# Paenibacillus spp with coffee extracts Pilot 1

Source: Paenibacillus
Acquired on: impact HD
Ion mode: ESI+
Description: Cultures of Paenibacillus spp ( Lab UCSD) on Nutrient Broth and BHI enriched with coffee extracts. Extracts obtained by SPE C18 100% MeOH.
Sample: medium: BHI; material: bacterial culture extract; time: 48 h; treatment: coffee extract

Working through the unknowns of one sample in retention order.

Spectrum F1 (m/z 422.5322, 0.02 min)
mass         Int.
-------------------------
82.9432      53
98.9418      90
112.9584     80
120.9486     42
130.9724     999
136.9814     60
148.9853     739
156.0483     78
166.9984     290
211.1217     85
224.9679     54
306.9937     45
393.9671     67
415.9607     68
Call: Reads as inorganic or metal-containing ion. Estimated probability 0.80.

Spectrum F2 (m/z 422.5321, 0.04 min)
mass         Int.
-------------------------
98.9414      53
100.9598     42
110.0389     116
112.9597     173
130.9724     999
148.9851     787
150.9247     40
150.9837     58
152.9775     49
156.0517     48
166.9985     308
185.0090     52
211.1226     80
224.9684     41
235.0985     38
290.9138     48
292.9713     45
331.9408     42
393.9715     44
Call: Reads as inorganic or metal-containing ion. Estimated probability 0.80.

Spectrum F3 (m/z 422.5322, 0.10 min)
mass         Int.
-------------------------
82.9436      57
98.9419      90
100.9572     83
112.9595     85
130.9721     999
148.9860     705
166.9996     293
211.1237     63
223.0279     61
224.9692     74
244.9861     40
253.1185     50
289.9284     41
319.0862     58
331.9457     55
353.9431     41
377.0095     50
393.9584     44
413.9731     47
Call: Reads as inorganic or metal-containing ion. Estimated probability 0.80.

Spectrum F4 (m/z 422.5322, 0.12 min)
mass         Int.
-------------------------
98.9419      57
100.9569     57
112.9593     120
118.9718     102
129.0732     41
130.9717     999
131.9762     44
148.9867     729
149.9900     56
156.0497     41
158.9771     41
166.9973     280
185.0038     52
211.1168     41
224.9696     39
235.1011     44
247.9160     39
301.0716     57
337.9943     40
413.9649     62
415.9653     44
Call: Reads as inorganic or metal-containing ion. Estimated probability 0.80.

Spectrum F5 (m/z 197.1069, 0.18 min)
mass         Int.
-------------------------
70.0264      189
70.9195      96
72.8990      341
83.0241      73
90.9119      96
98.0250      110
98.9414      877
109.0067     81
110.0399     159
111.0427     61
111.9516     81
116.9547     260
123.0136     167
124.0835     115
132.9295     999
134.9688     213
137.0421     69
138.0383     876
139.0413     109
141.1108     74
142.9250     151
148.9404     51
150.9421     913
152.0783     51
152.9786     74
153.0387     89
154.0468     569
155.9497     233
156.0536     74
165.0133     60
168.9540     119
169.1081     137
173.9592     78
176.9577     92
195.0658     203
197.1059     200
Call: No formula scored well. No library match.

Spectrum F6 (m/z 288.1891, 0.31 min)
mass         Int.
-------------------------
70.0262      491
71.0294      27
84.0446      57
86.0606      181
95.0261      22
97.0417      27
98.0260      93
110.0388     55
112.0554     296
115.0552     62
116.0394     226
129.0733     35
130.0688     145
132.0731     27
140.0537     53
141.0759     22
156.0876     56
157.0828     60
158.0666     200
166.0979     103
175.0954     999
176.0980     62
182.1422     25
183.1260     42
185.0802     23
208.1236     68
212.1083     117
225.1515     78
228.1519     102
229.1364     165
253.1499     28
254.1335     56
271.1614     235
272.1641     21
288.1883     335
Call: Neutral losses: NH3 to 271.1614. By mass alone: 86.0606 C4H8NO+, 84.0446 C4H6NO+. No formula scored well. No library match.

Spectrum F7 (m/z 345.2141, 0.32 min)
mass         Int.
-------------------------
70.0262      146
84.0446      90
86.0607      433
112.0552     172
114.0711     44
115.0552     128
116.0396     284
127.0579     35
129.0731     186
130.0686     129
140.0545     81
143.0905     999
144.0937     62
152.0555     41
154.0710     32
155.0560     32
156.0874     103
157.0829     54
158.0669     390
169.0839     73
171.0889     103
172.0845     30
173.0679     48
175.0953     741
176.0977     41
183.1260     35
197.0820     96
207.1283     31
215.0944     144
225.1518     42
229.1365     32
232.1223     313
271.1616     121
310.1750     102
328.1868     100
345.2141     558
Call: Neutral losses: H2O + NH3 to 310.1750. By mass alone: 86.0607 C4H8NO+, 84.0446 C4H6NO+. No formula scored well. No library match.

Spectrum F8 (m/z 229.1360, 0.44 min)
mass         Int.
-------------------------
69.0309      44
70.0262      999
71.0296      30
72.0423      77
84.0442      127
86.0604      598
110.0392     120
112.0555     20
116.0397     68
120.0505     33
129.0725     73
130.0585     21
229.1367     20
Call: By mass alone: 86.0604 C4H8NO+, 84.0442 C4H6NO+. No formula scored well. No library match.

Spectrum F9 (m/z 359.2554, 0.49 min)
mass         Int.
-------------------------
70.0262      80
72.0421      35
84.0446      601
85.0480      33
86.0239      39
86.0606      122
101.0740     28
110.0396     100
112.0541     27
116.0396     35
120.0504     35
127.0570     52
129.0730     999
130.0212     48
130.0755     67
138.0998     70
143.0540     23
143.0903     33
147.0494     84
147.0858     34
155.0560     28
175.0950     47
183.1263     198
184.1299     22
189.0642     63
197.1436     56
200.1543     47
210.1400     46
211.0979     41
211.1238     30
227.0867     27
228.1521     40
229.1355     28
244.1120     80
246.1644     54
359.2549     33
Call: By mass alone: 86.0606 C4H8NO+, 84.0446 C4H6NO+. Often a marker: 84.0446 (glutamate or glutamine fragment); isomers are possible. No formula scored well. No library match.

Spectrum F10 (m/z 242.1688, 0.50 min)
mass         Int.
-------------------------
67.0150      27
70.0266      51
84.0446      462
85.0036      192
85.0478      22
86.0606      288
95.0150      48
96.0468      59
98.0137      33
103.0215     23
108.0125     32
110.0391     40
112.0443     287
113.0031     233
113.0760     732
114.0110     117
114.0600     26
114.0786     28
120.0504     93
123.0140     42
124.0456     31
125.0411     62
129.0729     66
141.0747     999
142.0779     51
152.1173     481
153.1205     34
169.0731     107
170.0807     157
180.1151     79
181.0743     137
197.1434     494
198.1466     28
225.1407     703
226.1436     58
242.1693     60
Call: Neutral losses: NH3 to 225.1407. No formula scored well. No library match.

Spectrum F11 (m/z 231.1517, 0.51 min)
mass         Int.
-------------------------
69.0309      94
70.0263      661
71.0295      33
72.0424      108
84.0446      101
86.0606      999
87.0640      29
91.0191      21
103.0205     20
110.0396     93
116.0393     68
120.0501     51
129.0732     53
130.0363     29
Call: By mass alone: 86.0606 C4H8NO+, 84.0446 C4H6NO+. No formula scored well. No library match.

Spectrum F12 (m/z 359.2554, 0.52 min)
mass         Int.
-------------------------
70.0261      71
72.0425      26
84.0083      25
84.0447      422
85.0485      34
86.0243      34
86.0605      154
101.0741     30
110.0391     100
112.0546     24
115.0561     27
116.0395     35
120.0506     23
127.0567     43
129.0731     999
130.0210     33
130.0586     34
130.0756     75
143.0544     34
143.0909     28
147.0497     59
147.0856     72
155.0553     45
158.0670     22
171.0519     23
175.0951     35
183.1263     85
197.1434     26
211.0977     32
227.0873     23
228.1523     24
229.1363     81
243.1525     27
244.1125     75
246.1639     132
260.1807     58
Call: By mass alone: 86.0605 C4H8NO+, 84.0447 C4H6NO+. Often a marker: 84.0447 (glutamate or glutamine fragment); isomers are possible. No formula scored well. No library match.

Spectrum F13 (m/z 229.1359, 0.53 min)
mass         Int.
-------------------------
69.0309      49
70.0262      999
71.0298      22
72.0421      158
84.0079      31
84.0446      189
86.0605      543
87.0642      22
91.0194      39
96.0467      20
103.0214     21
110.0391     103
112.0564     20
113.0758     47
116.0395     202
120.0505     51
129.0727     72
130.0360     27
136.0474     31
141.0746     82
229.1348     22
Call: By mass alone: 86.0605 C4H8NO+, 84.0446 C4H6NO+. Often a marker: 84.0446 (glutamate or glutamine fragment); isomers are possible. No formula scored well. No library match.

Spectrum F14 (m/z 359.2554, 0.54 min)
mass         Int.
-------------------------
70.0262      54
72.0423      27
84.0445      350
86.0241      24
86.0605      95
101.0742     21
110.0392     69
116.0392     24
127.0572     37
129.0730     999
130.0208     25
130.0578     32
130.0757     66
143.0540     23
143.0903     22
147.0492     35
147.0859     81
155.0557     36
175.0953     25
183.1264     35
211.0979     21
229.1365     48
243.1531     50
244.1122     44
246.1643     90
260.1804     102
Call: By mass alone: 86.0605 C4H8NO+, 84.0445 C4H6NO+. Often a marker: 84.0445 (glutamate or glutamine fragment); isomers are possible. No formula scored well. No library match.

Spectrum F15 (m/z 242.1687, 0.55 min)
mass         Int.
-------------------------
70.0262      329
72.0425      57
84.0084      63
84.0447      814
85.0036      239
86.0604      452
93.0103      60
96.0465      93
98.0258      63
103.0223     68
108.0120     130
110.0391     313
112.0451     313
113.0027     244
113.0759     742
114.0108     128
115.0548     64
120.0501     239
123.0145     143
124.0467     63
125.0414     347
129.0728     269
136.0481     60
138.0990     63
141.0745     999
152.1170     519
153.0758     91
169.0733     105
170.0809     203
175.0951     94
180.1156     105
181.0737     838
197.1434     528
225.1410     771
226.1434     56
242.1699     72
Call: Neutral losses: NH3 to 225.1410. No formula scored well. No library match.
